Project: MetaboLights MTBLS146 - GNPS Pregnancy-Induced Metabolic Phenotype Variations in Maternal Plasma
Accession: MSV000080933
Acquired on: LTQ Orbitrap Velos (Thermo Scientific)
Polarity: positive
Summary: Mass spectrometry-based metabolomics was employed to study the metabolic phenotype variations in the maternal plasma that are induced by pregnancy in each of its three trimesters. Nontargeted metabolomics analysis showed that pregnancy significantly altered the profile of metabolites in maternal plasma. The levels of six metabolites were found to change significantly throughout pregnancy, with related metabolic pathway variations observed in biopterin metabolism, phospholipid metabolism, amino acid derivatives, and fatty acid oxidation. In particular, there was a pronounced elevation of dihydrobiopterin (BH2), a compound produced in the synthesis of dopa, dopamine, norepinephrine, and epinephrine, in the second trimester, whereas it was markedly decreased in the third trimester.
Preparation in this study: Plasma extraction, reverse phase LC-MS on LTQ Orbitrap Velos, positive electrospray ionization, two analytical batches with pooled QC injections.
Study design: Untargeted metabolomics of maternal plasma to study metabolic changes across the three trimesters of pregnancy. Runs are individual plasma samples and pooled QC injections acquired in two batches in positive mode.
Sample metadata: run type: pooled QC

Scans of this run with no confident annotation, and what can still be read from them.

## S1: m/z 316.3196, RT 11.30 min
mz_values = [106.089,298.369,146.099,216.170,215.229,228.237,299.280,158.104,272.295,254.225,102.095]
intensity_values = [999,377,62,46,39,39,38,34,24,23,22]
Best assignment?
Best ion formula, uncertain: C19H42NO2+. This scan alone may not settle the call. Some main peaks are unassigned, so the spectrum may be mixed.

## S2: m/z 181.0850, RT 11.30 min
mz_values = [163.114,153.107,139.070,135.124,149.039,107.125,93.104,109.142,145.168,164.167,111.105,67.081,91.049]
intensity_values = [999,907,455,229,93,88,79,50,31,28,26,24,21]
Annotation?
Best ion formula, uncertain: C10H13O3+. This scan alone may not settle the call. Some main peaks are unassigned, so the spectrum may be mixed.

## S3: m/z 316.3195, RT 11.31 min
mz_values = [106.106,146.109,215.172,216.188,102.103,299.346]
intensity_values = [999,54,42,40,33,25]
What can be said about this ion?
Best ion formula, uncertain: C19H42NO2+. This scan alone may not settle the call. Some main peaks are unassigned, so the spectrum may be mixed.

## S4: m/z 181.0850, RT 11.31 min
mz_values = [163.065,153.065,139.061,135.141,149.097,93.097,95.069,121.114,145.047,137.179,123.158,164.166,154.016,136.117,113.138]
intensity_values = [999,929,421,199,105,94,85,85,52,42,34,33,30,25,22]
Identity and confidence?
Best ion formula, uncertain: C10H13O3+. This scan alone may not settle the call. Some main peaks are unassigned, so the spectrum may be mixed.

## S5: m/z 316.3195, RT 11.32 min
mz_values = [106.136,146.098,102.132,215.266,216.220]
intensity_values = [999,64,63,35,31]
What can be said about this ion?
Best ion formula, uncertain: C19H42NO2+. This scan alone may not settle the call. Some main peaks are unassigned, so the spectrum may be mixed.

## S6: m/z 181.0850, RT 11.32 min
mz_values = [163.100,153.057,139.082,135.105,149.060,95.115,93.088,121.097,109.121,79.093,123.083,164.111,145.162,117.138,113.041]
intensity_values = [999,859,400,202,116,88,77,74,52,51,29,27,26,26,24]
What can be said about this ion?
Best ion formula, uncertain: C10H13O3+. This scan alone may not settle the call. Some main peaks are unassigned, so the spectrum may be mixed.

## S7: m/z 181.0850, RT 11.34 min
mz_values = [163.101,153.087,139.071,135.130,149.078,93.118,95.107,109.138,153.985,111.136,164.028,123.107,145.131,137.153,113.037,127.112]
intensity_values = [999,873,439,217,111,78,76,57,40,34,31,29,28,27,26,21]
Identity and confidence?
Best ion formula, uncertain: C10H13O3+. This scan alone may not settle the call. Some main peaks are unassigned, so the spectrum may be mixed.

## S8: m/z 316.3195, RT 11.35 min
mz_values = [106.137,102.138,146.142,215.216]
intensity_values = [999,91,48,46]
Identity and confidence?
Best ion formula, uncertain: C19H42NO2+. This scan alone may not settle the call. Some main peaks are unassigned, so the spectrum may be mixed.

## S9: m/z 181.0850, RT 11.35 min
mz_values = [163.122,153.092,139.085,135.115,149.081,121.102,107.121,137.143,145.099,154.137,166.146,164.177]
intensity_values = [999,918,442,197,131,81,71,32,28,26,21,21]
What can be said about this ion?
Best ion formula, uncertain: C10H13O3+. This scan alone may not settle the call. Some main peaks are unassigned, so the spectrum may be mixed.

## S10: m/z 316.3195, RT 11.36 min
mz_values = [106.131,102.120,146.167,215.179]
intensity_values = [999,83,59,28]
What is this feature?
Best ion formula, uncertain: C19H42NO2+. This scan alone may not settle the call. Some main peaks are unassigned, so the spectrum may be mixed.

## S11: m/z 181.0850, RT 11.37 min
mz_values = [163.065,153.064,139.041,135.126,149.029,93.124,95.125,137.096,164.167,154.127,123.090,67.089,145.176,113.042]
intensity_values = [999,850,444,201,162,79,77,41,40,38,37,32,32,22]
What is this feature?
Best ion formula, uncertain: C10H13O3+. This scan alone may not settle the call. Some main peaks are unassigned, so the spectrum may be mixed.

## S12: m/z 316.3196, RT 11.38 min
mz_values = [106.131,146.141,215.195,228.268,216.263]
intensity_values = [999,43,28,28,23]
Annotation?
Best ion formula, uncertain: C19H42NO2+. This scan alone may not settle the call. Some main peaks are unassigned, so the spectrum may be mixed.

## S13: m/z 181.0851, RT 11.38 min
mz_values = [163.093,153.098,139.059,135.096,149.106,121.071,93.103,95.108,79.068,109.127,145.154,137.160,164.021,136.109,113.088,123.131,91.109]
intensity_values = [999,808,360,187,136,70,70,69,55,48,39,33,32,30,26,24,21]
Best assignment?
Best ion formula, uncertain: C10H13O3+. This scan alone may not settle the call. Some main peaks are unassigned, so the spectrum may be mixed.

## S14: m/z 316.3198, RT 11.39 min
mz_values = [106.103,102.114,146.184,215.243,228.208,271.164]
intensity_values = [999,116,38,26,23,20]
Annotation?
Best ion formula, uncertain: C19H42NO2+. This scan alone may not settle the call. Some main peaks are unassigned, so the spectrum may be mixed.

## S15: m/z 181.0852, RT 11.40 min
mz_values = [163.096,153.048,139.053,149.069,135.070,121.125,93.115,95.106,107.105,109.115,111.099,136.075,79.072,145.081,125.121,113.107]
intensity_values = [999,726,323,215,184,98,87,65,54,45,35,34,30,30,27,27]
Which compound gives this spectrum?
Best ion formula, uncertain: C10H13O3+. This scan alone may not settle the call. Some main peaks are unassigned, so the spectrum may be mixed.

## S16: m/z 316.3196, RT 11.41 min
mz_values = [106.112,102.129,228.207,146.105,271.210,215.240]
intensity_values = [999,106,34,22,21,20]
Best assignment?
Best ion formula, uncertain: C19H42NO2+. This scan alone may not settle the call. Some main peaks are unassigned, so the spectrum may be mixed.

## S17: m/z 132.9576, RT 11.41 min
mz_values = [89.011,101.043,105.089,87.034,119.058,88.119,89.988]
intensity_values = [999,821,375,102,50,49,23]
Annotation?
Reads as inorganic or metal-containing ion. This scan alone may not settle the call.

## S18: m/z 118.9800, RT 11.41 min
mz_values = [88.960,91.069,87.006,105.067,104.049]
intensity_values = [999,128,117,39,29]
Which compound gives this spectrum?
Reads as inorganic or metal-containing ion. This scan alone may not settle the call.

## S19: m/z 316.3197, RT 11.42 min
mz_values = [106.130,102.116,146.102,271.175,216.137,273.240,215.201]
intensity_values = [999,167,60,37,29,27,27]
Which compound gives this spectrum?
Best ion formula, uncertain: C19H42NO2+. This scan alone may not settle the call. Some main peaks are unassigned, so the spectrum may be mixed.
